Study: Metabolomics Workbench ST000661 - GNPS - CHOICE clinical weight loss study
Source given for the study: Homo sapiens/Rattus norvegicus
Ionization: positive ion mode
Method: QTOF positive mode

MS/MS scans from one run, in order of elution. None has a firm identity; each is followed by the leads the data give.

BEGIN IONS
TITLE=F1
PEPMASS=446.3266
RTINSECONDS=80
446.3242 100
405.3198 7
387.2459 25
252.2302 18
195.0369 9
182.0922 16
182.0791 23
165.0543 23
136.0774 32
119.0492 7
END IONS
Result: Composition C27H44NO4+; not identified further.

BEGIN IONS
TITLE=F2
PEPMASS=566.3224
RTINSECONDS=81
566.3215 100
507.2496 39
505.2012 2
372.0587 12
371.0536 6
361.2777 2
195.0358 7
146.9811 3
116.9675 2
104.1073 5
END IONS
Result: Likely formula C28H50NO7P ([M+Na]+, ion C28H50NNaO7P+). Class: Glycerophospholipids. (p = 0.97).
Annotated peaks: 104.1073 C5H14NO+; 146.9811 C2H5NaO4P+; 507.2496 C25H41NaO7P+ (loss of C3H9N); 566.3215 C28H50NNaO7P+ precursor

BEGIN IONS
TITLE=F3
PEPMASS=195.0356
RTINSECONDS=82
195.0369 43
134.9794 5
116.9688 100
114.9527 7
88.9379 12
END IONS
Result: Reads as inorganic or metal-containing ion. (p = 0.80)

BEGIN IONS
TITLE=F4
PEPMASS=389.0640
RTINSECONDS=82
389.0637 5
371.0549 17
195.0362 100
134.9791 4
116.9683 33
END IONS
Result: Possibly a dimer of the ion at 195.0362. Losses from the precursor: H2O to 371.0549. No confident formula. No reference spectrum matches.

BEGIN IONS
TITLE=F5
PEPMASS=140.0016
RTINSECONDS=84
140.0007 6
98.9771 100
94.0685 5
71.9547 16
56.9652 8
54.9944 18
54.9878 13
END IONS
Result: Reads as inorganic or metal-containing ion. (p = 0.80)

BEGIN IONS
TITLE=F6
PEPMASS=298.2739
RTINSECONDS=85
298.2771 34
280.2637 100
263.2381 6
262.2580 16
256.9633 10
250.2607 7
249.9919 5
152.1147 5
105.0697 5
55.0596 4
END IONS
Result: Likely formula C18H35NO2 ([M+H]+, ion C18H36NO2+). This scan alone may not settle the call. (p = 0.73).
Annotated peaks: 105.0697 C8H9+; 263.2381 C18H31O+ (loss of H2O + NH3); 280.2637 C18H34NO+ (loss of H2O); 298.2771 C18H36NO2+ precursor

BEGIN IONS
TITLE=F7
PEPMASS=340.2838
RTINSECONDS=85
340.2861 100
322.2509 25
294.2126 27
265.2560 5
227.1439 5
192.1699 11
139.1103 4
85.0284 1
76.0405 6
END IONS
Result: Tentative composition C20H38NO3+.

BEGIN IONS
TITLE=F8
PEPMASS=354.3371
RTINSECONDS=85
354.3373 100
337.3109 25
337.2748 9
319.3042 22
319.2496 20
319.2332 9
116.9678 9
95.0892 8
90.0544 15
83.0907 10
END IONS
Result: Composition C22H44NO2+; not identified further.

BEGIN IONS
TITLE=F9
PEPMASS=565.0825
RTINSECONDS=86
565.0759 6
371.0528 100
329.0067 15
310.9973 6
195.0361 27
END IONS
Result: Formula candidates: C16H27N2O16P2+, score 0.29. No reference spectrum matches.

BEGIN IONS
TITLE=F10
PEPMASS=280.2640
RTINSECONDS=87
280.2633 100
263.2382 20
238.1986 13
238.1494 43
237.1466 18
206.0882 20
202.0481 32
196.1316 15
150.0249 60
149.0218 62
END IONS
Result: Tentative composition C18H34NO+. Some main peaks are unassigned, so the spectrum may be mixed.

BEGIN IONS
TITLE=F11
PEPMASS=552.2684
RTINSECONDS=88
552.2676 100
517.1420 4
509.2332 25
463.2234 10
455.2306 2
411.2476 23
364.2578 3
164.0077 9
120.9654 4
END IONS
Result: Tentative composition C26H44NNaO8P+. This scan alone may not settle the call.

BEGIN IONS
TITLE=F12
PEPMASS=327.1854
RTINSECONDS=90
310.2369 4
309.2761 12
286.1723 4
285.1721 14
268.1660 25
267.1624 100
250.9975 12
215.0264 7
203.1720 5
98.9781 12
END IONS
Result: Reads as metal adduct ion. (p = 0.59)

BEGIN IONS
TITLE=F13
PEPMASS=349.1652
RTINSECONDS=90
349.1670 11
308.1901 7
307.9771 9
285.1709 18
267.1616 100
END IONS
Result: Formula candidates: C20H21N4O2+, score 0.17. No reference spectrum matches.

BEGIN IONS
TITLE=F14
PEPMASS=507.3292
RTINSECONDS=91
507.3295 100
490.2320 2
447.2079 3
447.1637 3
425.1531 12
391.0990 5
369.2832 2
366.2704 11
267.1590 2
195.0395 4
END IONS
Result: Tentative composition C27H48NaO7+. This ion alone may not settle the call.

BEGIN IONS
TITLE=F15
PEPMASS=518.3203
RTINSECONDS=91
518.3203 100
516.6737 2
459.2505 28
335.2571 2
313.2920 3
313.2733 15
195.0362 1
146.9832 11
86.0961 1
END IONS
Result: Tentatively the lipid LPC 16:0 (C24H50NO7P, [M+Na]+). (p = 0.63).
Annotated peaks: 86.0961 C5H12N+; 313.2733 C19H37O3+; 459.2505 C21H41NaO7P+ (loss of C3H9N); 518.3203 C24H50NNaO7P+ precursor

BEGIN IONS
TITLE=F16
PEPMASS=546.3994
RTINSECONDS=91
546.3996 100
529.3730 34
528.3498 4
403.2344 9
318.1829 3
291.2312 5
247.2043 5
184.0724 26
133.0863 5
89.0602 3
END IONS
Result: Losses from the precursor: NH3 to 529.3730. By mass alone: 133.0863 C6H13O3+, 89.0602 C4H9O2+. No confident formula. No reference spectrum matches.

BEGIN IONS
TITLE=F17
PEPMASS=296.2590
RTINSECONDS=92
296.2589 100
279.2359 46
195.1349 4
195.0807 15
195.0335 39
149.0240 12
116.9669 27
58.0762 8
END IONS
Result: Tentative composition C18H34NO2+. This scan alone may not settle the call.

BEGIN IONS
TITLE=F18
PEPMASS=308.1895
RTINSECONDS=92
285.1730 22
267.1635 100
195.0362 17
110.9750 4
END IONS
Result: Formula candidates: C14H30NO4S+, score 0.23. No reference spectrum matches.

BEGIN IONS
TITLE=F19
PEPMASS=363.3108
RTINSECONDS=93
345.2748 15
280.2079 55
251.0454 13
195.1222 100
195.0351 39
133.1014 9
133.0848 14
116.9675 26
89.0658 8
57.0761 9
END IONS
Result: [M+H]+ of C20H42O5; a weak lead is 3,6,9,12-Tetraoxatetracosan-1-ol, CCCCCCCCCCCCOCCOCCOCCOCCO or something close to it.

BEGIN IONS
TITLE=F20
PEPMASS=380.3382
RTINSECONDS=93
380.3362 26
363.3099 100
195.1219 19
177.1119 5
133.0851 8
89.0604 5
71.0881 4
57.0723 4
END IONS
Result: [M+NH4]+ of C20H42O5; probably 3,6,9,12-Tetraoxatetracosan-1-ol, CCCCCCCCCCCCOCCOCCOCCOCCO or a near isomer. Class: Organooxygen compounds. (p = 0.75).
Annotated peaks: 195.1219 C8H19O5+; 363.3099 C20H43O5+ (loss of NH3); 380.3362 C20H46NO5+ precursor
Structure candidates for C20H42O5 [M+NH4]+, most likely first: 3,6,9,12-Tetraoxatetracosan-1-ol, CCCCCCCCCCCCOCCOCCOCCOCCO: 75%; 2-[2-[2-[2-(9-methylundecoxy)ethoxy]ethoxy]ethoxy]ethanol, CCC(C)CCCCCCCCOCCOCCOCCOCCO: 3%; 2-[2-[2-[2-(10-methylundecoxy)ethoxy]ethoxy]ethoxy]ethanol, CC(C)CCCCCCCCCOCCOCCOCCOCCO: 3%; something else: 19%

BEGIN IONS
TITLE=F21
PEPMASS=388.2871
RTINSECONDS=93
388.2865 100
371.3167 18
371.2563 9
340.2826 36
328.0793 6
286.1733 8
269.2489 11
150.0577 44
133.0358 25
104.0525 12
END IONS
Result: Tentative composition C21H42NO3S+. This scan alone may not settle the call.

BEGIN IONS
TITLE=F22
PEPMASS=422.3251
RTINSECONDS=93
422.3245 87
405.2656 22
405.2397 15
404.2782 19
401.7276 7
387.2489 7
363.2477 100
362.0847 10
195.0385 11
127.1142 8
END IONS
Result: Tentative composition C23H45NNaO4+. This scan alone may not settle the call.

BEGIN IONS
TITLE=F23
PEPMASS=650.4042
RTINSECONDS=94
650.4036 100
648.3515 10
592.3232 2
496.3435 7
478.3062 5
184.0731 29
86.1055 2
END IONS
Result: Tentative composition C32H61NO10P+. Class: Glycerophospholipids. (p = 0.66).
Annotated peaks: 184.0731 C5H15NO4P+; 496.3435 C31H46NO4+; 592.3232 C28H51NO10P+ (loss of C4H10); 650.4036 C32H61NO10P+ precursor

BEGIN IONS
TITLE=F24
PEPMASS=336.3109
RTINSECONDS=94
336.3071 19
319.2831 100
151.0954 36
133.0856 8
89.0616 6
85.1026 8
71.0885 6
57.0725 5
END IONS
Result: Tentative composition C18H42NO4+. This ion alone may not settle the call. (p = 0.81).
Annotated peaks: 319.2831 C18H39O4+ (loss of NH3)

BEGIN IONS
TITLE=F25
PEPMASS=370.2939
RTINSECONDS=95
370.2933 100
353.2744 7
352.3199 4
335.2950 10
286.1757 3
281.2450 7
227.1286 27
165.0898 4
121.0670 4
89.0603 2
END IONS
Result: Composition C21H40NO4+; not identified further. This scan alone may not settle the call.

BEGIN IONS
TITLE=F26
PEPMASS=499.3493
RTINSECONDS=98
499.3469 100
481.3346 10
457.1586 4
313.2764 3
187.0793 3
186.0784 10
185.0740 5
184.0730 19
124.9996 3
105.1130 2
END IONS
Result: By mass alone: 105.1130 C3H13N4+. No confident formula. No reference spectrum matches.

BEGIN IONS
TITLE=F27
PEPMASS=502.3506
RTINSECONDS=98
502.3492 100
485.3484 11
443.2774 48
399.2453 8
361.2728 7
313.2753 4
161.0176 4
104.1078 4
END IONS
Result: Losses from the precursor: C3H9N to 443.2774. By mass alone: 104.1078 C5H14NO+. No confident formula. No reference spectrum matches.

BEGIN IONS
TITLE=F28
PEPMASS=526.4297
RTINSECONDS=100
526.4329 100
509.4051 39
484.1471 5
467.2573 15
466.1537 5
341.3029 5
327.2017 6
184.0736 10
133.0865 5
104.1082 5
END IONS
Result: Losses from the precursor: NH3 to 509.4051. By mass alone: 133.0865 C6H13O3+. No confident formula. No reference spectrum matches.

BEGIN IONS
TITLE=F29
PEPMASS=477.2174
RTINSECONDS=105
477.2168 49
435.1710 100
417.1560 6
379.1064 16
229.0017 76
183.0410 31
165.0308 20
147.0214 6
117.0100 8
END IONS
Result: Tentative composition C22H39O7P2+. (p = 0.74).
Annotated peaks: 147.0214 C5H8O3P+; 165.0308 C5H10O4P+; 229.0017 C5H11O6P2+; 379.1064 C15H25O7P2+ (loss of C7H14); 435.1710 C19H33O7P2+ (loss of C3H6); 477.2168 C22H39O7P2+ precursor

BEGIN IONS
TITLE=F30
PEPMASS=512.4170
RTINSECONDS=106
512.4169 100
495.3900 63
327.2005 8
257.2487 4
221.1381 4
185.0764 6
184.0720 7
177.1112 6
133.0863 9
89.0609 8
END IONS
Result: [M+NH4]+ of C26H54O8; a weak lead is Dodecylheptaglycol, CCCCCCCCCCCCOCCOCCOCCOCCOCCOCCOCCO or something close to it. This scan alone may not settle the call. (p = 0.54).
Annotated peaks: 133.0863 C6H13O3+; 221.1381 C10H21O5+; 257.2487 C16H33O2+; 327.2005 C14H31O8+; 495.3900 C26H55O8+ (loss of NH3); 512.4169 C26H58NO8+ precursor
Structure candidates for C26H54O8 [M+NH4]+, most likely first: Dodecylheptaglycol, CCCCCCCCCCCCOCCOCCOCCOCCOCCOCCOCCO: 54%; something else: 46%

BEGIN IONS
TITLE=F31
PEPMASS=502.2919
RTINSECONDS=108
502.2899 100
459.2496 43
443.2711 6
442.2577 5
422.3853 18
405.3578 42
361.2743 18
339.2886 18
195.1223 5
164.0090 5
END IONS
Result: Likely formula C23H46NO7P ([M+Na]+, ion C23H46NNaO7P+). Class: Glycerophospholipids. (p = 0.93).
Annotated peaks: 164.0090 C2H8NNaO4P+; 459.2496 C21H41NaO7P+ (loss of C2H5N); 502.2899 C23H46NNaO7P+ precursor

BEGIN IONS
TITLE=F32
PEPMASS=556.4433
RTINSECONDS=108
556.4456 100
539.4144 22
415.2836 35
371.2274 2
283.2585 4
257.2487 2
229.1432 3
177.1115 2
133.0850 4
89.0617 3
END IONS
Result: Composition C28H62NO9+; not identified further. This scan alone may not settle the call.

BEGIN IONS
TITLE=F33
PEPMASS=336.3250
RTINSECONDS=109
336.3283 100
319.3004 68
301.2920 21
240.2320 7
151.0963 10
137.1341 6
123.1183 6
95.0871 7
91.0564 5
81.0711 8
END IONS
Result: Tentative composition C22H42NO+. (p = 0.78).
Annotated peaks: 240.2320 C15H30NO+ (loss of C7H12); 319.3004 C22H39O+ (loss of NH3); 336.3283 C22H42NO+ precursor

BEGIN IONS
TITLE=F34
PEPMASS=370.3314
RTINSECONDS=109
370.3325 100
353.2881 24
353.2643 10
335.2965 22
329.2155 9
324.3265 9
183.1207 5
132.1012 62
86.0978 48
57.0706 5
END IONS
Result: Likely formula C22H43NO3 ([M+H]+, ion C22H44NO3+). This scan alone may not settle the call. (p = 0.92).
Annotated peaks: 57.0706 C4H9+; 132.1012 C6H14NO2+; 324.3265 C21H42NO+ (loss of CH2O2); 335.2965 C22H39O2+ (loss of H2O + NH3); 370.3325 C22H44NO3+ precursor
Structure candidates for C22H43NO3 [M+H]+, most likely first: Leu-C16:0, CCCCCCCCCCCCCCCC(=O)NC(CC(C)C)C(=O)O: 23%; N-Palmitoyl isoleucine, CCCCCCCCCCCCCCCC(=O)NC(C(=O)O)C(C)CC: 5%; something else: 72%
